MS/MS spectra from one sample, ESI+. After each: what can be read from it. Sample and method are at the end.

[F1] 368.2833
strong (>30%): 85.029 [C4H5O2+] 368.283 [C21H38NO4+ (precursor)]
medium (5-30%): 144.104 [C7H14NO2+] 109.101 [C8H13+] 189.165 [C14H21+] 119.086 [C9H11+] 366.140 123.119 [C9H15+] 81.073 163.150 [C12H19+]
Best ion formula, uncertain: C21H38NO4+. A better scan would help confirm this. RT 339 s.

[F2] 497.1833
strong (>30%): 497.184 [C25H30NaO9+ (precursor)]
medium (5-30%): 233.080 381.098 [C19H18NaO7+] 277.070
weak (<5%): 382.104 234.084 129.055 [C6H9O3+] 375.144 149.062 [C9H9O2+] 133.097
Ion C25H30NaO9+, likely [M+Na]+ of C25H30O9; structure open. A better scan would help confirm this. RT 342 s.

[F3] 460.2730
strong (>30%): 119.086 [C9H11+] 135.082 [C9H11O+]
medium (5-30%): 107.085 [C8H11+] 165.093 [C10H13O2+] 136.088 129.057 [C6H9O3+] 120.089 415.222 281.141 [C15H21O5+]
weak (<5%): 83.051 [C5H7O+]
Best ion formula, uncertain: C26H38NO6+. A better scan would help confirm this. RT 348 s.

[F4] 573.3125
strong (>30%): 313.278 [C19H37O3+]
medium (5-30%): 314.281 155.013 337.108 261.113
weak (<5%): 173.022 365.139 261.038 98.985 335.076
Tentatively the lipid LPI 16:0 (C25H49O12P, [M+H]+). A better scan would help confirm this. RT 382 s.

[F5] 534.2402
strong (>30%): 149.062 [C9H9O2+]
medium (5-30%): 105.036 [C7H5O+] 150.062 193.087 [C11H13O3+] 461.197 195.006 351.149 347.111 [C18H19O7+] 531.274
weak (<5%): 337.111
Ion C27H36NO10+, likely [M+NH4]+ of C27H32O10; structure open. A better scan would help confirm this. RT 389 s.
Ranked candidates for C27H32O10 [M+NH4]+: O=C(CCCC(=O)OCCOCCOC(=O)c1ccccc1)OCCOCCOC(=O)c1ccccc1 (in silico) (0.13) | CC(CC(=O)OCCOCCOC(=O)c1ccccc1)C(=O)OCCOCCOC(=O)c1ccccc1 (in silico) (0.03) | something else (0.84)

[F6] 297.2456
strong (>30%): 183.140 [C11H19O2+] 95.087 [C7H11+]
medium (5-30%): 169.161 [C11H21O+] 81.071 [C6H9+] 109.102 [C8H13+] 251.239 [C17H31O+ (loss of CH2O2)] 169.123 [C10H17O2+] 184.143 67.058 93.071 [C7H9+]
Best ion formula, uncertain: C18H33O3+. A better scan would help confirm this. RT 425 s.

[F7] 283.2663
strong (>30%): 83.087 [C6H11+] 135.118 [C10H15+] 95.087 [C7H11+] 121.102 [C9H13+] 107.087 [C8H11+] 93.071 [C7H9+] 149.133 [C11H17+] 97.102 [C7H13+] 81.072 [C6H9+] 109.103 [C8H13+]
Best ion formula, uncertain: C18H35O2+. A better scan would help confirm this. RT 432 s.

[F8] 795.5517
strong (>30%): 795.553 [C39H80NaO14+ (precursor)]
weak (<5%): 89.060 [C4H9O2+] 337.106 133.088 [C6H13O3+]
Ion C39H80NaO14+, likely [M+Na]+ of C39H80O14; structure open. Another ion of the same compound would help confirm this. RT 441 s.

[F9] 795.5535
strong (>30%): 795.552 [C39H80NaO14+ (precursor)]
weak (<5%): 133.087 [C6H13O3+] 89.061 [C4H9O2+]
Ion C39H80NaO14+, likely [M+Na]+ of C39H80O14; structure open. Another ion of the same compound would help confirm this. RT 443 s.

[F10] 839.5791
strong (>30%): 839.579 [C41H84NaO15+ (precursor)]
weak (<5%): 133.085 [C6H13O3+] 89.061 [C4H9O2+] 836.621 835.635
Best ion formula, uncertain: C41H84NaO15+. A better scan would help confirm this. RT 444 s.
Ranked candidates for C41H84O15 [M+Na]+: CCCCCCCCCCCCCOCCOCCOCCOCCOCCOCCOCCOCCOCCOCCOCCOCCOCCOCCO (0.29) | CC(C)CCCCCCCCCCOCCOCCOCCOCCOCCOCCOCCOCCOCCOCCOCCOCCOCCOCCO (0.03) | something else (0.68)

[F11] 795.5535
strong (>30%): 795.553 [C39H80NaO14+ (precursor)]
weak (<5%): 133.088 [C6H13O3+] 89.059 [C4H9O2+]
Ion C39H80NaO14+, likely [M+Na]+ of C39H80O14; structure open. Another ion of the same compound would help confirm this. RT 445 s.

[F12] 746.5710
strong (>30%): 133.087 [C6H13O3+] 746.570 [C37H80NO13+ (precursor)] 177.113 [C8H17O4+] 89.061 [C4H9O2+] 743.462
medium (5-30%): 729.543 [C37H77O13+ (loss of NH3)] 183.212 [C13H27+] 744.463 315.291 [C19H39O3+] 730.554
Best ion formula, uncertain: C37H80NO13+. A better scan would help confirm this. RT 445 s.
Ranked candidates for C37H76O13 [M+NH4]+: CCCCCCCCCCCCCOCCOCCOCCOCCOCCOCCOCCOCCOCCOCCOCCOCCO (0.28) | something else (0.72)

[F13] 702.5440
strong (>30%): 133.087 [C6H13O3+] 177.114 [C8H17O4+] 89.060 [C4H9O2+] 702.544 [C35H76NO12+ (precursor)]
medium (5-30%): 699.434 685.517 [C35H73O12+ (loss of NH3)] 183.212 [C13H27+] 700.443 221.140 [C10H21O5+] 315.291 [C19H39O3+]
[M+NH4]+ of C35H72O12; a weak lead is CCCCCCCCCCCCCOCCOCCOCCOCCOCCOCCOCCOCCOCCOCCOCCO or something close to it. A better scan would help confirm this. RT 446 s.
Ranked candidates for C35H72O12 [M+NH4]+: CCCCCCCCCCCCCOCCOCCOCCOCCOCCOCCOCCOCCOCCOCCOCCO (0.37) | CC(C)CCCCCCCCCCOCCOCCOCCOCCOCCOCCOCCOCCOCCOCCOCCO (0.06) | something else (0.57)

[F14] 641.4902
strong (>30%): 325.201 [C18H29O5+] 337.107
medium (5-30%): 133.087 [C6H13O3+] 326.205 338.110 89.061 [C4H9O2+] 177.113 [C8H17O4+]
weak (<5%): 327.207
Best ion formula, uncertain: C33H69O11+. A better scan would help confirm this. RT 447 s.
Ranked candidates for C33H68O11 [M+H]+: C13-Alcohol-10-ethoxylate, CCCCCCCCCCCCCOCCOCCOCCOCCOCCOCCOCCOCCOCCOCCO (0.16) | something else (0.84)

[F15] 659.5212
strong (>30%): 133.087 177.114 89.061
medium (5-30%): 641.491 183.213 [C13H27+] 459.284 659.520 [C39H72NaO6+ (precursor)] 642.496 315.291 [C19H39O3+] 221.140
Best ion formula, uncertain: C39H72NaO6+. RT 447 s.

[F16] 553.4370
strong (>30%): 133.087 [C6H13O3+] 89.061 [C4H9O2+] 177.114 [C8H17O4+]
medium (5-30%): 340.223 340.724 71.088 85.104 [C6H13+] 227.237 [C15H31O+] 141.166 [C10H21+] 104.903
Best ion formula, uncertain: C29H61O9+. A better scan would help confirm this. RT 448 s.
Ranked candidates for C29H60O9 [M+H]+: CCCCCCCCCCCCCOCCOCCOCCOCCOCCOCCOCCOCCO (0.15) | something else (0.85)

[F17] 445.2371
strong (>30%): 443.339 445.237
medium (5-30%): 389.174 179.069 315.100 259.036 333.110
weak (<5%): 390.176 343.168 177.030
Best ion formula, uncertain: C20H39NaO7P+. A better scan would help confirm this. Some main peaks are unassigned, so the spectrum may be mixed. RT 449 s.

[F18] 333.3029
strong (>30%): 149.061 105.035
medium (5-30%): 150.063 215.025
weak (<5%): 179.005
Best ion formula, uncertain: C19H41O4+. A better scan would help confirm this. RT 455 s.

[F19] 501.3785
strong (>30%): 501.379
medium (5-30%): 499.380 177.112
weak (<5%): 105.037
Best ion formula, uncertain: C26H54NaO7+. Another ion of the same compound would help confirm this. RT 476 s.

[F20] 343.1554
strong (>30%): 163.076 [C10H11O2+] 105.035 [C7H5O+]
medium (5-30%): 164.081 215.022 149.060 [C9H9O2+]
Tentatively Di(propylene glycol) dibenzoate, CC(COCC(C)OC(=O)c1ccccc1)OC(=O)c1ccccc1 (C20H22O5, [M+H]+). Class: Benzene and substituted derivatives. RT 478 s.
Ranked candidates for C20H22O5 [M+H]+: Di(propylene glycol) dibenzoate, CC(COCC(C)OC(=O)c1ccccc1)OC(=O)c1ccccc1 (0.61) | 2-(2-benzoyloxypropoxy)propyl benzoate, CC(COC(=O)c1ccccc1)OCC(C)OC(=O)c1ccccc1 (0.11) | 3-(3-benzoyloxypropoxy)propyl benzoate, O=C(OCCCOCCCOC(=O)c1ccccc1)c1ccccc1 (0.10) | 2-(1-benzoyloxypropan-2-yloxy)propyl benzoate, CC(COC(=O)c1ccccc1)OC(C)COC(=O)c1ccccc1 (0.09) | something else (0.09)

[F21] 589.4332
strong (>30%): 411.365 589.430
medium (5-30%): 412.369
Ion C30H62NaO9+, likely [M+Na]+ of C30H62O9; structure open. Another ion of the same compound would help confirm this. RT 480 s.

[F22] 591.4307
strong (>30%): 411.364 [C29H47O+] 589.432 412.369
medium (5-30%): 591.428 [C35H59O7+ (precursor)]
weak (<5%): 413.368 411.312
Ion C35H59O7+, likely [M+H]+ of C35H58O7; structure open. A better scan would help confirm this. RT 481 s.
Ranked candidates for C35H58O7 [M+H]+: CCC(CCC(C)C1CCC2C3C(=O)C=C4CC(OC5OC(CO)C(O)C(O)C5O)CCC4(C)C3CCC12C)C(C)C (0.38) | something else (0.62)

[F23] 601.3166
strong (>30%): 601.315 [C28H51NaO10P+ (precursor)] 315.099
medium (5-30%): 545.251 [C24H43NaO10P+ (loss of C4H8)] 527.242 [C24H41NaO9P+ (loss of C4H10O)] 179.069 [C8H12NaO3+] 499.245 259.036 471.176 [C20H33NaO9P+] 316.101 546.253
Ion C28H51NaO10P+, likely [M+Na]+ of C28H51O10P; structure open. A better scan would help confirm this. RT 495 s.

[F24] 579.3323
strong (>30%): 262.996 180.990 [C4H6O6P+] 235.001 [C7H8O7P+]
medium (5-30%): 244.986 [C8H6O7P+] 319.059 264.001 237.053 [C8H14O6P+] 449.196 [C20H34O9P+] 152.995 [C3H6O5P+] 216.991 [C7H6O6P+]
Ion C28H52O10P+, likely [M+H]+ of C28H51O10P; structure open. A better scan would help confirm this. RT 496 s.
Ranked candidates for C28H51O10P [M+H]+: CCCCOC(=O)CC(C(=O)OCCCC)P(=O)(OCCCC)C(CC(=O)OCCCC)C(=O)OCCCC (in silico) (0.13) | something else (0.87)

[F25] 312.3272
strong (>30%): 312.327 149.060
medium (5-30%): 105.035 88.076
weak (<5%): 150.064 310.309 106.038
The ion is C20H42NO+. A better scan would help confirm this. RT 533 s.

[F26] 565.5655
strong (>30%): 282.280 [C18H36NO+] 310.311 [C20H40NO+]
medium (5-30%): 299.307 [C18H39N2O+] 283.283 311.313 327.339 [C20H43N2O+] 281.295 [C18H37N2+] 300.293 [C18H38NO2+] 337.105 264.273 [C18H34N+]
Likely N-[2-(hexadecanoylamino)ethyl]octadecanamide, CCCCCCCCCCCCCCCCCC(=O)NCCNC(=O)CCCCCCCCCCCCCCC or a close isomer (C36H72N2O2, [M+H]+). RT 560 s.
Ranked candidates for C36H72N2O2 [M+H]+: N-[2-(hexadecanoylamino)ethyl]octadecanamide, CCCCCCCCCCCCCCCCCC(=O)NCCNC(=O)CCCCCCCCCCCCCCC (0.72) | something else (0.28)

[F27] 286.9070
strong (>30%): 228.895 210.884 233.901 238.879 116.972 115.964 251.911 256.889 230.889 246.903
Reads as inorganic or metal-containing ion. RT 616 s.

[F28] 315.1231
strong (>30%): 149.060 [C9H9O2+] 105.033 [C7H5O+]
medium (5-30%): 150.063 133.931
Likely Diethylene glycol dibenzoate, O=C(OCCOCCOC(=O)c1ccccc1)c1ccccc1 or a close isomer (C18H18O5, [M+H]+). RT 634 s.
Ranked candidates for C18H18O5 [M+H]+: Diethylene glycol dibenzoate, O=C(OCCOCCOC(=O)c1ccccc1)c1ccccc1 (0.45) | something else (0.55)

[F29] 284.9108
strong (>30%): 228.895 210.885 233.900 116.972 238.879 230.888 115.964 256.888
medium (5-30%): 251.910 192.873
Reads as inorganic or metal-containing ion. RT 640 s.

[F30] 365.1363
strong (>30%): 365.136 [C20H22NaO5+ (precursor)]
medium (5-30%): 243.099 [C13H16NaO3+] 105.032
Best ion formula, uncertain: C20H22NaO5+. RT 646 s.
Ranked candidates for C20H22O5 [M+Na]+: Di(propylene glycol) dibenzoate, CC(COCC(C)OC(=O)c1ccccc1)OC(=O)c1ccccc1 (0.29) | 2-(2-benzoyloxypropoxy)propyl benzoate, CC(COC(=O)c1ccccc1)OCC(C)OC(=O)c1ccccc1 (0.09) | 3-(3-benzoyloxypropoxy)propyl benzoate, O=C(OCCCOCCCOC(=O)c1ccccc1)c1ccccc1 (0.06) | [2-(benzoyloxymethyl)-2-(hydroxymethyl)butyl] benzoate, CCC(CO)(COC(=O)c1ccccc1)COC(=O)c1ccccc1 (0.05) | something else (0.51)

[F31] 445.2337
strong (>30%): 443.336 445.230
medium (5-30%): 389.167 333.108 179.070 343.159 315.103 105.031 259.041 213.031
Best ion formula, uncertain: C20H39NaO7P+. Some main peaks are unassigned, so the spectrum may be mixed. RT 657 s.

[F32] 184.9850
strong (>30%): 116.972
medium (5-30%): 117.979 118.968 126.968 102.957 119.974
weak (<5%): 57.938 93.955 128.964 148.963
Reads as inorganic or metal-containing ion. RT 665 s.

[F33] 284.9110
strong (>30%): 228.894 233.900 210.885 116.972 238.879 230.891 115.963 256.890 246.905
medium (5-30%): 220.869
Reads as inorganic or metal-containing ion. RT 673 s.

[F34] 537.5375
strong (>30%): 282.279 [C18H36NO+]
medium (5-30%): 381.798 336.804 283.282 299.305 [C18H39N2O+] 426.798 281.295 [C18H37N2+] 489.807 318.794 363.790
[M+H]+ of C34H68N2O2; a weak lead is N-[2-(hexadecanoylamino)ethyl]hexadecanamide, CCCCCCCCCCCCCCCC(=O)NCCNC(=O)CCCCCCCCCCCCCCC or something close to it. Class: Fatty Acyls. RT 677 s.
Ranked candidates for C34H68N2O2 [M+H]+: N-[2-(hexadecanoylamino)ethyl]hexadecanamide, CCCCCCCCCCCCCCCC(=O)NCCNC(=O)CCCCCCCCCCCCCCC (0.66) | something else (0.34)

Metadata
Source: Homo sapiens
Instrument: maXis
Study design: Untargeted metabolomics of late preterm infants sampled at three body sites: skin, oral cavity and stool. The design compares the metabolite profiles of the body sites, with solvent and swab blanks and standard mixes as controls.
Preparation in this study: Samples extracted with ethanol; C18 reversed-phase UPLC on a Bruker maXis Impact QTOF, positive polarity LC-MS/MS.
Method: C18 RP-UPLC maXis Impact positive mode
Clinical group: healthy late preterm infant
Material: feces
